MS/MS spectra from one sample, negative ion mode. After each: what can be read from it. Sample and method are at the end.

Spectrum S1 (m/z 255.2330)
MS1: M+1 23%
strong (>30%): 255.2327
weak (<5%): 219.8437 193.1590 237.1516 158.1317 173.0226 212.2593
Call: Ion formula probably C16H31O2-. May be an in-source fragment. Elutes at 15.7 min. Collision energy 25.

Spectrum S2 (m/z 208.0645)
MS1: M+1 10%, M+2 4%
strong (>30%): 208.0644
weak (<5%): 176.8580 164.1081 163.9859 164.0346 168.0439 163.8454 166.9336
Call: Ion formula probably C7H14NO4S-. A better scan would help confirm this. Elutes at 15.7 min. Collision energy 25.

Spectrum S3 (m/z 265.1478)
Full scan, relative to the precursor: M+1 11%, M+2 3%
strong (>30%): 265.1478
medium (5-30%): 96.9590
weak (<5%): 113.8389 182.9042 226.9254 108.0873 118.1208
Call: Composition C12H25O4S-; not identified further. A better scan would help confirm this. Elutes at 15.7 min. Collision energy 25.

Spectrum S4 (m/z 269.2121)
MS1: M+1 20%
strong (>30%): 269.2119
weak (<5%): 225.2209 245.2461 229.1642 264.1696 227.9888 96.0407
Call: Composition C16H29O3-; not identified further. A better scan would help confirm this. Elutes at 15.7 min. Collision energy 25.

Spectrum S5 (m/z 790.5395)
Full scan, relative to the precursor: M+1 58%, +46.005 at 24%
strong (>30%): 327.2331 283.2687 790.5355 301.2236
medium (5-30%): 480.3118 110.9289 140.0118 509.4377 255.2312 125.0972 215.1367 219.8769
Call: Composition C45H77NO8P-; not identified further. A better scan would help confirm this. Elutes at 15.7 min. Collision energy 25.

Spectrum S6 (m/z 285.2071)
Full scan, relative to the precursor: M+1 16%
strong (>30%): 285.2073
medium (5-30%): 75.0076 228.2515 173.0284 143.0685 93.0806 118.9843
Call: Ion formula probably C16H29O4-. Elutes at 15.8 min. Collision energy 25.

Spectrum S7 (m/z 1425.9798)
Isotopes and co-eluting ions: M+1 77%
strong (>30%): 279.2327 [C18H31O2-] 1425.9781 [precursor] 152.9949 [C3H6O5P-] 281.2484 [C18H33O2-] 255.2326 [C16H31O2-] 415.2253 [C21H36O6P-] 78.9579 697.4814 253.2170 [C16H29O2-] 671.4661
medium (5-30%): 391.2259 [C19H36O6P-] 389.2096 [C19H34O6P-] 433.2361 [C21H38O7P-] 695.4656 673.4829 417.2403 [C21H38O6P-] 409.2346 [C19H38O7P-] 407.2206 [C19H36O7P-] 280.2358
weak (<5%): 96.9685 753.5105 435.2496
Call: Ion formula probably C79H143O17P2-. Likely class: Glycerophospholipids. Confidence 0.69. Elutes at 15.8 min. Collision energy 25.

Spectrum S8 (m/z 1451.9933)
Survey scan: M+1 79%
strong (>30%): 279.2328 [C18H31O2-] 697.4814 281.2483 [C18H33O2-] 415.2255 [C21H36O6P-] 152.9950 [C3H6O5P-] 1451.9945 [precursor]
medium (5-30%): 78.9579 433.2360 [C21H38O7P-] 417.2407 [C21H38O6P-] 280.2362 833.4743 753.5074
weak (<5%): 435.2513 416.2290 96.9686 698.4845 695.4666 699.4911 696.4700
Call: Ion formula probably C81H145O17P2-. Confidence 0.66. Elutes at 15.8 min. Collision energy 25.

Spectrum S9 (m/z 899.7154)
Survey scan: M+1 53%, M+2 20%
strong (>30%): 279.2328 [C18H31O2-]
medium (5-30%): 255.2329 [C16H31O2-]
weak (<5%): 281.2481
Call: Ion formula probably C59H95O6-. Elutes at 15.8 min. Collision energy 25.

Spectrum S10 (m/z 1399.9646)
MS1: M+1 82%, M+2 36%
strong (>30%): 255.2331 [C16H31O2-] 1399.9690 [precursor] 391.2255 [C19H36O6P-] 279.2325 [C18H31O2-] 152.9949 [C3H6O5P-] 671.4641 78.9577 281.2472
medium (5-30%): 415.2251 [C21H36O6P-] 409.2389 [C26H33O4-] 253.2177 [C16H29O2-] 301.2314 389.2117 [C26H29O3-] 669.4545 227.2004 363.1909 540.8296 493.4946 417.2440 [C28H33O3-] 110.9386 200.8548
Call: Tentatively the lipid CL 68:4 (C77H142O17P2, [M-H]-). Confidence 0.56. Elutes at 15.8 min. Collision energy 25.

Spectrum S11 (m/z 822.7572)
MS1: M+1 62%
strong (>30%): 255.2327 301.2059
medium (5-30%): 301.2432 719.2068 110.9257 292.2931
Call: Ion formula probably C51H100NO6-. A better scan would help confirm this. Elutes at 15.9 min. Collision energy 25.

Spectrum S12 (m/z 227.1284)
strong (>30%): 227.1287 [precursor] 183.1385 [C11H19O2- (CO2 lost)]
medium (5-30%): 165.1282 [C11H17O- (CH2O3 lost)] 183.1026 [C10H15O3- (C2H4O lost)] 158.9776 209.1186 [C12H17O3- (H2O lost)]
Call: Tentatively the lipid FA 12:2;O2 (C12H20O4, [M-H]-). Confidence 0.54. The spectrum may be mixed. Elutes at 15.9 min. Collision energy 25.

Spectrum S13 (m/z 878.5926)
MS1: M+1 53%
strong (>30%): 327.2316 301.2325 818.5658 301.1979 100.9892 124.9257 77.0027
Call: Ion formula probably C49H85NO10P-. Elutes at 15.9 min. Collision energy 25.

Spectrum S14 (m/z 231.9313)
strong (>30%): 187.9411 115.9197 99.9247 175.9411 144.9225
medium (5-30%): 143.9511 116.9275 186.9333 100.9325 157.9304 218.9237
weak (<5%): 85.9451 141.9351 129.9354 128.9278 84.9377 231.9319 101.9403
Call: Reads as inorganic or metal-containing ion. Confidence 0.80. Elutes at 15.9 min. Collision energy 25.

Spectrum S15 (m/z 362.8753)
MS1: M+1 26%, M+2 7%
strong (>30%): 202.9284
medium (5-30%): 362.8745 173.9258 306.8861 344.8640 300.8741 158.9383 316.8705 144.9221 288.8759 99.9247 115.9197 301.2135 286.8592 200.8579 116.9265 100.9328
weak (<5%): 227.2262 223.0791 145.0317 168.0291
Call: Reads as inorganic or metal-containing ion. Confidence 0.80. Elutes at 15.9 min. Collision energy 25.

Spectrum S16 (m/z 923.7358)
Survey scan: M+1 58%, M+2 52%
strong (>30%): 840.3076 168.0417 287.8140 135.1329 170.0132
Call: Ion formula probably C58H99O8-. Some main peaks are unassigned, so the spectrum may be mixed. Elutes at 15.9 min. Collision energy 25.

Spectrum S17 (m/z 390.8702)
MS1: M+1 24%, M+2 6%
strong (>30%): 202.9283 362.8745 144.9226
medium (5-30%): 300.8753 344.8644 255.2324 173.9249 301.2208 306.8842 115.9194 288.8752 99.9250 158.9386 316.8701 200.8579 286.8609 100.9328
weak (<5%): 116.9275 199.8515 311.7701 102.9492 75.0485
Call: Reads as inorganic or metal-containing ion. Confidence 0.80. Elutes at 15.9 min. Collision energy 25.

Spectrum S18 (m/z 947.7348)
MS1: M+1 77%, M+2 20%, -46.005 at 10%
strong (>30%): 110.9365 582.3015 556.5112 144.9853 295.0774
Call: Ion formula probably C60H99O8-. Some main peaks are unassigned, so the spectrum may be mixed. Elutes at 15.9 min. Collision energy 25.

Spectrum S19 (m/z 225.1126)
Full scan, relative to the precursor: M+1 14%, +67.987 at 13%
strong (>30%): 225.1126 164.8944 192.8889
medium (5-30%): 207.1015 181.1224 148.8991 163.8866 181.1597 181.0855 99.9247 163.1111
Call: Neutral losses: H2O to 207.1015, CO2 to 181.1224. No confident formula. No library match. Elutes at 16.0 min. Collision energy 25.

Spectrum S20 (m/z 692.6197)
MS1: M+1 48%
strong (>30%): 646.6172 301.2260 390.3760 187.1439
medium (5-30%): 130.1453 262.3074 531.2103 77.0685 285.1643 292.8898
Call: Ion formula probably C43H82NO5-. Elutes at 16.0 min. Collision energy 25.

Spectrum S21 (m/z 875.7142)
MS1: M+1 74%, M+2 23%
strong (>30%): 281.2482 [C18H33O2-]
medium (5-30%): 301.2318 279.2332 [C18H31O2-]
weak (<5%): 281.2123 [C17H29O3-] 411.9062 379.4359 255.2332 721.4622
Call: Composition C57H95O6-; not identified further. Likely class: Glycerolipids. Confidence 0.97. Elutes at 16.0 min. Collision energy 25.

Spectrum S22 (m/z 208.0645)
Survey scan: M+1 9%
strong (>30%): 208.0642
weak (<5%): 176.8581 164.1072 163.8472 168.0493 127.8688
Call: Ion formula probably C7H14NO4S-. A better scan would help confirm this. Elutes at 16.0 min. Collision energy 25.

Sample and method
Instrument: Thermo Q Exactive Plus Orbitrap
Preparation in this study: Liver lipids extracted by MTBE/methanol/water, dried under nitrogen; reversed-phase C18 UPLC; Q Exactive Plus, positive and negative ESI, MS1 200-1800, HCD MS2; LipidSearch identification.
Sample metadata: method: negative mode, reversed phase C18; run type: pooled QC; material: Liver; chromatography: Reversed phase; ACQUITY UPLC CSH C18 (100 x 2.1mm,1.7um)
Study: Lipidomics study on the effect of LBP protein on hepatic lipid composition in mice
